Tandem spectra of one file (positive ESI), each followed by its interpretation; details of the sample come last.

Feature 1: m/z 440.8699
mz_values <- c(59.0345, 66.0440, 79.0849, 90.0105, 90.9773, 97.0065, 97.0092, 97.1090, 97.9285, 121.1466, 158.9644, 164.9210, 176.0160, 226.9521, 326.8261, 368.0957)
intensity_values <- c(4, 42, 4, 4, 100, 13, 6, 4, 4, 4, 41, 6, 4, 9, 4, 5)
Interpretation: Reads as inorganic or metal-containing ion. Retention time: 18 s. Energy setting: 27.5.

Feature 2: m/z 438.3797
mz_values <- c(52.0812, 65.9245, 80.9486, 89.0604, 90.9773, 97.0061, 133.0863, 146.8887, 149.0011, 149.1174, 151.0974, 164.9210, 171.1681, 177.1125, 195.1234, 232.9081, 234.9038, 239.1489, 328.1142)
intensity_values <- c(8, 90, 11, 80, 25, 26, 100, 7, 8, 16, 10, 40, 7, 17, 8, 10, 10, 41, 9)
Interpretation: C23H52NO6+; most likely C23H48O6 as [M+NH4]+. No structure assigned. Class: Organooxygen compounds. A better scan would help confirm this. Retention time: 17 s. Energy setting: 27.5.
Structure candidates for C23H48O6 [M+NH4]+, most likely first: 2-[2-[2-[2-(2-tridecoxyethoxy)ethoxy]ethoxy]ethoxy]ethanol, CCCCCCCCCCCCCOCCOCCOCCOCCOCCO (0.25); CCCCCCCCCCCC(C)OCCOCCOCCOCCOCCO (in silico) (0.04); other (0.71)
Peak formulas, by exact mass: 149.1174 C7H17O3+; 151.0974 C6H15O4+; 195.1234 C8H19O5+; 239.1489 C10H23O6+ (loss of C13H29N)

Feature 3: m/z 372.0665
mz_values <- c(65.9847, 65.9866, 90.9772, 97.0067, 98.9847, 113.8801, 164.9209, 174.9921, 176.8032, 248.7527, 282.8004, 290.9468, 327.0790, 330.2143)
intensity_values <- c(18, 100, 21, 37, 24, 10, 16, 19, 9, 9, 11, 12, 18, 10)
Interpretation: Reads as inorganic or metal-containing ion. The spectrum may be mixed. Retention time: 14 s. Energy setting: 27.5.

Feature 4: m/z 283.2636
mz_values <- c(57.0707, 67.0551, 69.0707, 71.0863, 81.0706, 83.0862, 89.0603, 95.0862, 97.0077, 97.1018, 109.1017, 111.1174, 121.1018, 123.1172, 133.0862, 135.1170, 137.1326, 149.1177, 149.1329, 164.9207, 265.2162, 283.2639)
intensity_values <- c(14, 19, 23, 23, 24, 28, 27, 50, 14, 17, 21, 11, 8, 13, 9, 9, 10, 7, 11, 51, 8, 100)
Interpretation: C18H35O2+; most likely C18H34O2 as [M+H]+. No structure assigned. Retention time: 16 s. Energy setting: 27.5.
Peak formulas, by exact mass: 57.0707 C4H9+; 67.0551 C5H7+; 69.0707 C5H9+; 71.0863 C5H11+; 81.0706 C6H9+; 83.0862 C6H11+; 95.0862 C7H11+ (loss of C11H24O2); 97.1018 C7H13+ (loss of C11H22O2); 109.1017 C8H13+ (loss of C10H22O2); 111.1174 C8H15+ (loss of C10H20O2); 121.1018 C9H13+ (loss of C9H22O2); 123.1172 C9H15+ (loss of C9H20O2); 135.1170 C10H15+ (loss of C8H20O2); 137.1326 C10H17+ (loss of C8H18O2); 149.1329 C11H17+ (loss of C7H18O2); 283.2639 precursor

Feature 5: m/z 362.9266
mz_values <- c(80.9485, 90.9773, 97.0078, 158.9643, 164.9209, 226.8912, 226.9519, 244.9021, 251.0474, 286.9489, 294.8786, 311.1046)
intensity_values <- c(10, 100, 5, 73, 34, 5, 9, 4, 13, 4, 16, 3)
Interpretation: Reads as inorganic or metal-containing ion. Retention time: 12 s. Energy setting: 27.5.

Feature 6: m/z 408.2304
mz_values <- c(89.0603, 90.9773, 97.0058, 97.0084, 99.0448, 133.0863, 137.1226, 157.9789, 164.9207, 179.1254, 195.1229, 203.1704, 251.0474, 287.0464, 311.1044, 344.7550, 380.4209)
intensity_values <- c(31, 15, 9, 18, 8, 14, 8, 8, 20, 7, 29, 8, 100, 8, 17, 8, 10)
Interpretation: Fragments with one fitting formula: 133.0863 C6H13O3+, 89.0603 C4H9O2+. Retention time: 15 s. Energy setting: 27.5.

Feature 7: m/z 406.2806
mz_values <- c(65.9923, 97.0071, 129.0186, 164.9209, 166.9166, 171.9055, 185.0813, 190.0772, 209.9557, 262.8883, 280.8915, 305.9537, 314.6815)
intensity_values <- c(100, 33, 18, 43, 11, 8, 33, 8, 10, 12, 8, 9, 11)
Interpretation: Tentative composition C20H40NO7+. This spectrum alone may not be enough to confirm it. Much of the strong signal is not assigned to this ion. Retention time: 14 s. Energy setting: 27.5.

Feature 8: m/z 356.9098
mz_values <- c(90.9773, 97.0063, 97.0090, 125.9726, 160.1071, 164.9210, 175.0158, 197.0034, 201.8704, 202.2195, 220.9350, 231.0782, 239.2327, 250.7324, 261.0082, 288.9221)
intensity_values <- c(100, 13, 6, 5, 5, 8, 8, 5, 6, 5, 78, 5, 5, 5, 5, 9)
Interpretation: Reads as inorganic or metal-containing ion. A better scan would help confirm this. Retention time: 18 s. Energy setting: 27.5.

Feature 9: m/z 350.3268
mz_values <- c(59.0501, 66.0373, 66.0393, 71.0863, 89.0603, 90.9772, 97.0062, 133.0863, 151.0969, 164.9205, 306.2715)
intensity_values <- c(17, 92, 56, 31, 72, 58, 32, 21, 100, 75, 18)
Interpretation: Tentatively 2-[2-(2-tridecoxyethoxy)ethoxy]ethanol, CCCCCCCCCCCCCOCCOCCOCCO or a related isomer (C19H40O4, [M+NH4]+). Much of the strong signal is not assigned to this ion. The spectrum may be mixed. Retention time: 19 s. Energy setting: 27.5.

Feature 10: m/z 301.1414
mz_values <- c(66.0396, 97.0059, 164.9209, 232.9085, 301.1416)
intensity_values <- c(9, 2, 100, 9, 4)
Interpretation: Ion formula C16H22NaO4+; adduct and structure open. This ion alone may not settle the call. Much of the strong signal is not assigned to this ion. The spectrum may be mixed. Retention time: 18 s. Energy setting: 27.5.

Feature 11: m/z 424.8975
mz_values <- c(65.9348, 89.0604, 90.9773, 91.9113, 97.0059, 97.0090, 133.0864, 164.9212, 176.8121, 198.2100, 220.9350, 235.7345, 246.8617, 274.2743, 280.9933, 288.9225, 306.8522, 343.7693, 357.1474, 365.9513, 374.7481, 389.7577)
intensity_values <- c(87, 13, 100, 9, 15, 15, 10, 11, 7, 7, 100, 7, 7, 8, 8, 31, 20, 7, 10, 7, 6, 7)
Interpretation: Reads as inorganic or metal-containing ion. Retention time: 20 s. Energy setting: 27.5.

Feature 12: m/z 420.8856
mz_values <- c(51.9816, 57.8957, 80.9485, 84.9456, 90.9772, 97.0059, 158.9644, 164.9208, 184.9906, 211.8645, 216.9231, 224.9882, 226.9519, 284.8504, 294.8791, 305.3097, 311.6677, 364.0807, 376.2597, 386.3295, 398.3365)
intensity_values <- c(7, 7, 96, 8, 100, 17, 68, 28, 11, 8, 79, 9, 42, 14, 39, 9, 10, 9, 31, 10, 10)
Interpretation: Reads as inorganic or metal-containing ion. Retention time: 19 s. Energy setting: 27.5.

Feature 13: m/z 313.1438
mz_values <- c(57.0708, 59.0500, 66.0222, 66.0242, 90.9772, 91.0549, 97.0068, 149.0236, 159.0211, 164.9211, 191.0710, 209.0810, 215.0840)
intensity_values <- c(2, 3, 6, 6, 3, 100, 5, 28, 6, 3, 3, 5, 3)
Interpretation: Likely Benzyl butyl phthalate, CCCCOC(=O)c1ccccc1C(=O)OCc1ccccc1 or a close isomer (C19H20O4, [M+H]+). Retention time: 12 s. Energy setting: 27.5.
Structure candidates for C19H20O4 [M+H]+, most likely first: Benzyl butyl phthalate, CCCCOC(=O)c1ccccc1C(=O)OCc1ccccc1 (0.82); other (0.18)
Peak formulas, by exact mass: 91.0549 C7H7+; 149.0236 C8H5O3+ (loss of C11H16O); 209.0810 C11H13O4+ (loss of C8H8)

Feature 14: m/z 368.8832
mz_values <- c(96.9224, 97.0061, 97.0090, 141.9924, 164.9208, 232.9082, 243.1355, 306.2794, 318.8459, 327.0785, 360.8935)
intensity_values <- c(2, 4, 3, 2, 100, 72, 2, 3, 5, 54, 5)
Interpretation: Reads as inorganic or metal-containing ion. Retention time: 13 s. Energy setting: 27.5.

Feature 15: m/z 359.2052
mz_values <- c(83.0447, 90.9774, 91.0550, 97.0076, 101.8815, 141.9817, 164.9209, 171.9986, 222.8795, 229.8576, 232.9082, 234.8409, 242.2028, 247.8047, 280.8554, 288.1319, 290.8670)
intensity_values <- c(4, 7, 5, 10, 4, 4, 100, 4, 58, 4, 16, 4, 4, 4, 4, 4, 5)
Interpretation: Tentative composition C21H28NO4+. The selected precursor is its M+1 isotope peak. Retention time: 16 s. Energy setting: 27.5.

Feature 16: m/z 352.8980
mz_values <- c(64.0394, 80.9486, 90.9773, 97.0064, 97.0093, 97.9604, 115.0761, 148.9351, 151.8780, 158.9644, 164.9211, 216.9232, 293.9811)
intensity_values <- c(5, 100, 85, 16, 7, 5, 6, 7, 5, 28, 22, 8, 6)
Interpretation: Reads as inorganic or metal-containing ion. Retention time: 17 s. Energy setting: 27.5.

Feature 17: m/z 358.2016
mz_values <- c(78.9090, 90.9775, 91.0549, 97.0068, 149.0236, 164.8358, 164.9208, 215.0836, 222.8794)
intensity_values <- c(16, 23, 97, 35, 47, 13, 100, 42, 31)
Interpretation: Tentative composition C21H28NO4+. A better scan would help confirm this. Much of the strong signal is not assigned to this ion. Retention time: 20 s. Energy setting: 27.5.

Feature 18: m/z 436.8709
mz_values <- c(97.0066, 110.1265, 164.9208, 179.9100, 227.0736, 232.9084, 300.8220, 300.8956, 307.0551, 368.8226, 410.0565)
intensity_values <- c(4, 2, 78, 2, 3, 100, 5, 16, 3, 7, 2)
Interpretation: Reads as inorganic or metal-containing ion. Retention time: 15 s. Energy setting: 27.5.

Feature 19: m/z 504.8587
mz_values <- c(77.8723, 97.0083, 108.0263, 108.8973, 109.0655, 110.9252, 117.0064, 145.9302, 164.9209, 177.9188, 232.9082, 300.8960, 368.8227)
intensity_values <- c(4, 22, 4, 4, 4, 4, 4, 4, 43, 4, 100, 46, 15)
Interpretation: Reads as inorganic or metal-containing ion. Retention time: 20 s. Energy setting: 27.5.

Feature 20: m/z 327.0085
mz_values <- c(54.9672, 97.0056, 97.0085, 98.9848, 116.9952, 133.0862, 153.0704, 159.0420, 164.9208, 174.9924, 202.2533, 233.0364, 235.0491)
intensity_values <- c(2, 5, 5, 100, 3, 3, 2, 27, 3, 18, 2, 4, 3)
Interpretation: Tentative composition C9H19Cl3O4P+. Retention time: 13 s. Energy setting: 27.5.

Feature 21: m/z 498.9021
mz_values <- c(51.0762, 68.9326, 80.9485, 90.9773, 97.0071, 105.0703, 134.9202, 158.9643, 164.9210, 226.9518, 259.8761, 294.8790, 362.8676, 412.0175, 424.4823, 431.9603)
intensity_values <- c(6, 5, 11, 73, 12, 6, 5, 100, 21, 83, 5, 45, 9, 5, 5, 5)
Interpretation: Reads as inorganic or metal-containing ion. Retention time: 15 s. Energy setting: 27.5.

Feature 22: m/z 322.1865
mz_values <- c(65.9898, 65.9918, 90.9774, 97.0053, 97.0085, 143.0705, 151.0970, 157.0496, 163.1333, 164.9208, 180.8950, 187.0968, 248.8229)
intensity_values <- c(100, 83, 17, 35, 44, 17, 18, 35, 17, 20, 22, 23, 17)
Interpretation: Fragments with one fitting formula: 163.1333 C8H19O3+, 151.0970 C6H15O4+, 143.0705 C7H11O3+. Retention time: 16 s. Energy setting: 27.5.

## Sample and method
Organism: Homo sapiens
Instrument: Thermo Q Exactive Orbitrap
Study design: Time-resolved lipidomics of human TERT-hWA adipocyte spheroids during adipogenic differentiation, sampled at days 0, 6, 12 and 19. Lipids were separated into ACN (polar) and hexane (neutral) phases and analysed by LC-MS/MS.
Strain: TERT-hWA
Method: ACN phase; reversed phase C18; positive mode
Extract: ACN phase
Time: day 6
Treatment: adipogenic differentiation cocktail
Material: Adipocyte spheroids
Data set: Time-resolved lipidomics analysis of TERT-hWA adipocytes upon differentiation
